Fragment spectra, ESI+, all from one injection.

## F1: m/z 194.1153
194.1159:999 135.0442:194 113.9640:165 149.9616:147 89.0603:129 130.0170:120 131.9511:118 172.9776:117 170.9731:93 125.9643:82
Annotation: Reads as inorganic or metal-containing ion. A better scan would help confirm this. Elutes at 4.5 min.

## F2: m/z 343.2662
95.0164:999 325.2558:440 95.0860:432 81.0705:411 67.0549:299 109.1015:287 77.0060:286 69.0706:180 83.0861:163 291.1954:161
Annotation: Neutral losses: H2O to 325.2558. Low-mass fragments fit 109.1015 C8H13+, 95.0860 C7H11+, 83.0861 C6H11+, 81.0705 C6H9+, 69.0706 C5H9+, 67.0549 C5H7+. Elutes at 4.5 min.

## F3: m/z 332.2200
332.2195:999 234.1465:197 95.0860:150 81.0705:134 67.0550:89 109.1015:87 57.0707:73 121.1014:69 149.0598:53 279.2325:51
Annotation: Ion formula probably C18H31NNaO3+. A better scan would help confirm this. Elutes at 4.5 min.
Peak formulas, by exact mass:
  m/z 332.2195 precursor
  m/z 279.2325 C18H31O2+ (NNaO lost)
  m/z 234.1465 C12H21NNaO2+ (C6H10O lost)
  m/z 149.0598 C9H9O2+ (C9H22NNaO lost)
  m/z 121.1014 C9H13+
  m/z 109.1015 C8H13+
  m/z 95.0860 C7H11+
  m/z 81.0705 C6H9+
  m/z 67.0550 C5H7+
  m/z 57.0707 C4H9+

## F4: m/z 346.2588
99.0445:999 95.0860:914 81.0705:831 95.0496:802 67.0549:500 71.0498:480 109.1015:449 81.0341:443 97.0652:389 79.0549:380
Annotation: Likely formula C18H32O5 ([M+NH4]+, ion C18H36NO5+). Elutes at 4.5 min.
Peak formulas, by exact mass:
  m/z 109.1015 C8H13+
  m/z 99.0445 C5H7O2+
  m/z 97.0652 C6H9O+
  m/z 95.0860 C7H11+
  m/z 95.0496 C6H7O+
  m/z 81.0705 C6H9+
  m/z 81.0341 C5H5O+
  m/z 79.0549 C6H7+
  m/z 71.0498 C4H7O+
  m/z 67.0549 C5H7+

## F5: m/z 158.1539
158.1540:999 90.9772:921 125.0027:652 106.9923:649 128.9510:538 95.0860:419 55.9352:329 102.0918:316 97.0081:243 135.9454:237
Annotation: Ion formula probably C9H20NO+. Much of the strong signal is not assigned to this ion. Elutes at 4.5 min.

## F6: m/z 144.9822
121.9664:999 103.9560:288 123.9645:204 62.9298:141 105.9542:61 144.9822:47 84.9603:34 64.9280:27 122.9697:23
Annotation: Reads as inorganic or metal-containing ion. Elutes at 4.5 min.

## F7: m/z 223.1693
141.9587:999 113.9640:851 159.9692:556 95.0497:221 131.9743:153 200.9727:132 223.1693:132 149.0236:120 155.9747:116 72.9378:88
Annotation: Likely formula C14H22O2 ([M+H]+, ion C14H23O2+). Much of the strong signal is not assigned to this ion. Elutes at 4.5 min.

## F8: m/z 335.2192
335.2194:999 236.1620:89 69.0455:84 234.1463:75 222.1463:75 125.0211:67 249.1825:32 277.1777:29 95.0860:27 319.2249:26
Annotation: Ion formula probably C18H32NaO4+. Elutes at 4.5 min.
Peak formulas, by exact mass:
  m/z 335.2194 precursor
  m/z 277.1777 C15H26NaO3+ (C3H6O lost)
  m/z 249.1825 C14H26NaO2+ (C4H6O2 lost)
  m/z 125.0211 C4H6NaO3+
  m/z 95.0860 C7H11+

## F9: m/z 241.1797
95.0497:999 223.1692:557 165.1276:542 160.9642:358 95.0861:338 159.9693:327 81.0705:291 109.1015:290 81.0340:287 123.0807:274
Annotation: Likely formula C14H24O3 ([M+H]+, ion C14H25O3+). Elutes at 4.6 min.
Peak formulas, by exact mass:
  m/z 223.1692 C14H23O2+ (H2O lost)
  m/z 165.1276 C11H17O+ (C3H8O2 lost)
  m/z 123.0807 C8H11O+ (C6H14O2 lost)
  m/z 109.1015 C8H13+ (C6H12O3 lost)
  m/z 95.0861 C7H11+ (C7H14O3 lost)
  m/z 95.0497 C6H7O+ (C8H18O2 lost)
  m/z 81.0705 C6H9+ (C8H16O3 lost)
  m/z 81.0340 C5H5O+ (C9H20O2 lost)
Ranked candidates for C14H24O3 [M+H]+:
  tetradecane-2,5,8-trione, CCCCCCC(=O)CCC(=O)CCC(C)=O: 26%
  something else: 74%

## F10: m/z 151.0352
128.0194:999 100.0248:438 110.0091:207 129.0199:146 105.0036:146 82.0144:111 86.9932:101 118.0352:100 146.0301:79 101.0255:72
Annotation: Probably not a sample metabolite as such: magnesium adduct ion, MgC5H7N2O2+. Elutes at 4.6 min.

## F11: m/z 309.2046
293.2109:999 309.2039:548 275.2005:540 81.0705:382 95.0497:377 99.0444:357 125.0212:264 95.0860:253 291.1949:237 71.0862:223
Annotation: Neutral losses: H2O to 291.1949. Low-mass fragments fit 99.0444 C5H7O2+, 95.0860 C7H11+, 95.0497 C6H7O+, 81.0705 C6H9+, 71.0862 C5H11+. Elutes at 4.6 min.

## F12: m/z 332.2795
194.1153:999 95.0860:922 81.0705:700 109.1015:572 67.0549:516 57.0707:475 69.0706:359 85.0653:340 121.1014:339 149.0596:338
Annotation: Likely formula C18H34O4 ([M+NH4]+, ion C18H38NO4+). Elutes at 4.6 min.
Peak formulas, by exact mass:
  m/z 121.1014 C9H13+
  m/z 109.1015 C8H13+
  m/z 95.0860 C7H11+
  m/z 85.0653 C5H9O+
  m/z 81.0705 C6H9+
  m/z 69.0706 C5H9+
  m/z 67.0549 C5H7+
  m/z 57.0707 C4H9+

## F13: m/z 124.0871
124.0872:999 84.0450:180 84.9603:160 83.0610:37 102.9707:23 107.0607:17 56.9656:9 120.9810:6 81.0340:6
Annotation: The ion is C6H10N3+. A better scan would help confirm this. Elutes at 4.6 min.

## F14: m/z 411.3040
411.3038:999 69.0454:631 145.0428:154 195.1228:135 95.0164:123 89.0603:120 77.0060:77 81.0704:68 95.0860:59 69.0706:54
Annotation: Low-mass fragments fit 95.0860 C7H11+, 89.0603 C4H9O2+, 81.0704 C6H9+, 69.0706 C5H9+, 69.0454 C3H5N2+. Tentative formulas, best first: C23H43N2O2S+ 0.39. Elutes at 4.6 min.

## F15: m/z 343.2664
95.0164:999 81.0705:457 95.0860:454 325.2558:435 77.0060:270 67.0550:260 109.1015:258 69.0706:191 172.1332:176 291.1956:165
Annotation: Neutral losses: H2O to 325.2558. Low-mass fragments fit 109.1015 C8H13+, 95.0860 C7H11+, 81.0705 C6H9+. Elutes at 4.7 min.

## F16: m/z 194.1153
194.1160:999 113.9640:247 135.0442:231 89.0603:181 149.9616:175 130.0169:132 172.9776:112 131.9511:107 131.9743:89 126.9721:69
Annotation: Reads as inorganic or metal-containing ion. A better scan would help confirm this. Elutes at 4.7 min.

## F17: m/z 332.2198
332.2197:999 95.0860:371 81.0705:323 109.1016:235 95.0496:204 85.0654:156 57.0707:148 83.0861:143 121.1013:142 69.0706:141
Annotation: Ion formula probably C18H31NNaO3+. A better scan would help confirm this. Elutes at 4.7 min.
Peak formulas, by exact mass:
  m/z 332.2197 precursor
  m/z 121.1013 C9H13+
  m/z 109.1016 C8H13+
  m/z 95.0860 C7H11+
  m/z 95.0496 C6H7O+
  m/z 85.0654 C5H9O+
  m/z 83.0861 C6H11+
  m/z 81.0705 C6H9+
  m/z 69.0706 C5H9+
  m/z 57.0707 C4H9+

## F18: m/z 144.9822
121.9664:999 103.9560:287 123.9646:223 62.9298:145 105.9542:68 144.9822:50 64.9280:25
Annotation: Reads as inorganic or metal-containing ion. Elutes at 4.7 min.

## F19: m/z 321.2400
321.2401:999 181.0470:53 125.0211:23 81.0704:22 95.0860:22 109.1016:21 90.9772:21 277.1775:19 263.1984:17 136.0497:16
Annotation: Ion formula probably C18H34NaO3+. Elutes at 4.7 min.
Peak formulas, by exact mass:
  m/z 321.2401 precursor
  m/z 277.1775 C15H26NaO3+ (C3H8 lost)
  m/z 263.1984 C15H28NaO2+ (C3H6O lost)
  m/z 125.0211 C4H6NaO3+ (C14H28 lost)
  m/z 109.1016 C8H13+
  m/z 95.0860 C7H11+
  m/z 81.0704 C6H9+
Ranked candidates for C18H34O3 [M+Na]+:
  12-Oxooctadecanoic acid, CCCCCCC(=O)CCCCCCCCCCC(=O)O: 20%
  FA 18:1+1O, CCCCCCCCC1OC1CCCCCCCC(=O)O: 7%
  10-Oxooctadecanoic acid, CCCCCCCCC(=O)CCCCCCCCC(=O)O: 5%
  something else: 68%

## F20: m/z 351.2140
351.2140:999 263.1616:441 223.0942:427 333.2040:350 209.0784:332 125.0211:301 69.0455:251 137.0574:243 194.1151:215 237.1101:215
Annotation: Likely formula C18H32O5 ([M+Na]+, ion C18H32NaO5+). Another ion of the same compound would help confirm this. Elutes at 4.7 min.
Peak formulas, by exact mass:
  m/z 351.2140 precursor
  m/z 333.2040 C18H30NaO4+ (H2O lost)
  m/z 237.1101 C11H18NaO4+ (C7H14O lost)
  m/z 223.0942 C10H16NaO4+ (C8H16O lost)
  m/z 209.0784 C9H14NaO4+ (C9H18O lost)
  m/z 137.0574 C6H10NaO2+
  m/z 125.0211 C4H6NaO3+

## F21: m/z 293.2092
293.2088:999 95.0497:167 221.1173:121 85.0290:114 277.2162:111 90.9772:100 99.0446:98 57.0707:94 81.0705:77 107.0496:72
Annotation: Low-mass fragments fit 99.0446 C5H7O2+, 85.0290 C4H5O2+, 81.0705 C6H9+. Elutes at 4.8 min.

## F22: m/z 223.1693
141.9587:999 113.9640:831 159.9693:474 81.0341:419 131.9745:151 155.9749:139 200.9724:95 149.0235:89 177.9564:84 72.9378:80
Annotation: Likely formula C14H22O2 ([M+H]+, ion C14H23O2+). Much of the strong signal is not assigned to this ion. Elutes at 4.8 min.

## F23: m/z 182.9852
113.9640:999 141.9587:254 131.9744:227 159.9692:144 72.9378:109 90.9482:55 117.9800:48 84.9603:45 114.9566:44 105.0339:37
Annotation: Reads as inorganic or metal-containing ion. Elutes at 4.8 min.

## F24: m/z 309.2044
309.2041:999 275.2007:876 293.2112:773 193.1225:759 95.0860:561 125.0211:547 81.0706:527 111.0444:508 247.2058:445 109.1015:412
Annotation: Low-mass fragments fit 109.1015 C8H13+, 95.0860 C7H11+, 81.0706 C6H9+. Elutes at 4.8 min.

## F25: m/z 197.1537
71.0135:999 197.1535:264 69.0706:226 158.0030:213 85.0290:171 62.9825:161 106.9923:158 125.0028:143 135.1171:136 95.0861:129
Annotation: Likely formula C12H20O2 ([M+H]+, ion C12H21O2+). Elutes at 4.8 min.
Peak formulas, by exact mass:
  m/z 197.1535 precursor
  m/z 135.1171 C10H15+ (C2H6O2 lost)
  m/z 95.0861 C7H11+ (C5H10O2 lost)
  m/z 85.0290 C4H5O2+ (C8H16 lost)
  m/z 71.0135 C3H3O2+ (C9H18 lost)
  m/z 69.0706 C5H9+ (C7H12O2 lost)
Ranked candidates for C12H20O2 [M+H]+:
  2-heptyl-2,3-dihydropyran-4-one, CCCCCCCC1CC(=O)C=CO1: 7%
  dodec-1-ene-1,3-dione, CCCCCCCCCC(=O)C=C=O: 6%
  something else: 87%

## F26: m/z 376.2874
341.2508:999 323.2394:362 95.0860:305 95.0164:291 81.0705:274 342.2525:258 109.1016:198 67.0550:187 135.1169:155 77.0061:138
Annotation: Neutral losses: H2O + NH3 to 341.2508. Low-mass fragments fit 135.1169 C10H15+, 109.1016 C8H13+, 95.0860 C7H11+, 81.0705 C6H9+. Elutes at 4.9 min.

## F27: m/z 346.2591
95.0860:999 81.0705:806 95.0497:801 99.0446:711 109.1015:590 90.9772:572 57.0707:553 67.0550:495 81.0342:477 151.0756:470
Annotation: Likely formula C18H32O5 ([M+NH4]+, ion C18H36NO5+). Elutes at 4.9 min.
Peak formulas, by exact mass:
  m/z 151.0756 C9H11O2+ (C9H25NO3 lost)
  m/z 109.1015 C8H13+
  m/z 99.0446 C5H7O2+
  m/z 95.0860 C7H11+
  m/z 95.0497 C6H7O+
  m/z 81.0705 C6H9+
  m/z 81.0342 C5H5O+
  m/z 67.0550 C5H7+
  m/z 57.0707 C4H9+

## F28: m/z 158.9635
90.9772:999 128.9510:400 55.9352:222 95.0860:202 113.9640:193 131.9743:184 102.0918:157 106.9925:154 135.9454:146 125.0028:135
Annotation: Reads as inorganic or metal-containing ion. Elutes at 4.9 min.

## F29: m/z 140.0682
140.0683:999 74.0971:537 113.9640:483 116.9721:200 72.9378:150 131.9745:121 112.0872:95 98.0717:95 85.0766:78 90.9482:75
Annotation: Low-mass fragments fit 98.0717 C4H8N3+. Elutes at 4.9 min.

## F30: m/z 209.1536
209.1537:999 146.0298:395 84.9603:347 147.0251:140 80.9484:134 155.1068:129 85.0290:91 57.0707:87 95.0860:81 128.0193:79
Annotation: Ion formula probably C13H21O2+. Elutes at 4.9 min.

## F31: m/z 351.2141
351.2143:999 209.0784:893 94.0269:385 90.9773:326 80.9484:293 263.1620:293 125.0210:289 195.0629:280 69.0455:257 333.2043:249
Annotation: Likely formula C18H32O5 ([M+Na]+, ion C18H32NaO5+). Another ion of the same compound would help confirm this. Elutes at 4.9 min.
Peak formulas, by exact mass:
  m/z 351.2143 precursor
  m/z 333.2043 C18H30NaO4+ (H2O lost)
  m/z 263.1620 C14H24NaO3+ (C4H8O2 lost)
  m/z 209.0784 C9H14NaO4+ (C9H18O lost)
  m/z 195.0629 C8H12NaO4+ (C10H20O lost)
  m/z 125.0210 C4H6NaO3+

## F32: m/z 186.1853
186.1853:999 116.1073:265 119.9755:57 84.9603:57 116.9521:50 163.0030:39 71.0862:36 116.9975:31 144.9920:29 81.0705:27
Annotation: Tentatively N-pentylhexanamide, CCCCCNC(=O)CCCCC or a related isomer (C11H23NO, [M+H]+). Elutes at 4.9 min.
Peak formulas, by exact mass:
  m/z 186.1853 precursor
  m/z 116.1073 C6H14NO+ (C5H10 lost)
  m/z 81.0705 C6H9+ (C5H15NO lost)
  m/z 71.0862 C5H11+ (C6H13NO lost)
Ranked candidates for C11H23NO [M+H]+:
  N-pentylhexanamide, CCCCCNC(=O)CCCCC: 10%
  CCC(C)CNC(=O)C(C)C(C)C (in silico): 5%
  N-[(2S)-2-methylbutyl]hexanamide, CCCCCC(=O)NCC(C)CC: 3%
  something else: 82%

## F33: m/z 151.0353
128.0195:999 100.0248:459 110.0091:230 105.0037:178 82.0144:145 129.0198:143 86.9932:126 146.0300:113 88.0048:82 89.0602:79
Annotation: Probably not a sample metabolite as such: magnesium adduct ion, MgC5H7N2O2+. Elutes at 5.0 min.

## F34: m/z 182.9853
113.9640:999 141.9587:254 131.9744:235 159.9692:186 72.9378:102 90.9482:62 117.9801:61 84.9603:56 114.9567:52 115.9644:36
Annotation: Reads as inorganic or metal-containing ion. Elutes at 5.0 min.

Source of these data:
Instrument: Q Exactive
Study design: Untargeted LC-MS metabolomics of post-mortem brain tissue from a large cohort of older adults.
Sample metadata: run type: blank
Dataset: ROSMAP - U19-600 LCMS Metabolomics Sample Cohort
Tags: brain
MassIVE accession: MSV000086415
